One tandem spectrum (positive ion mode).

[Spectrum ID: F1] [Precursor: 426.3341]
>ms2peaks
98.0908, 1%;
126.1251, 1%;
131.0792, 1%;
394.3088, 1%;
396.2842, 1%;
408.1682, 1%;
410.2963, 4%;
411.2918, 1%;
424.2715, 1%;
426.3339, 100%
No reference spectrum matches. Formula: undetermined. Mass differences fit CH4O to 394.3088. Fragments with one fitting formula: 131.0792 C5H11N2O2+. RT 674 s.

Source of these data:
Sample origin: Bacteria (unidentified marine isolate)
Mass spectrometer: micrOTOF-Q II
Study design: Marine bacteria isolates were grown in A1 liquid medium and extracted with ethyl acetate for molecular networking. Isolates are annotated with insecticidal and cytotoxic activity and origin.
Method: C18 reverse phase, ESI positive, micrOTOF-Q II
Medium: A1 liquid medium
Insecticidal activity class: C
Material: bacterial culture extract
Extract: ethyl acetate
Study: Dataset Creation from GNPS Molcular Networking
Tags: Marine, Bacteria
Repository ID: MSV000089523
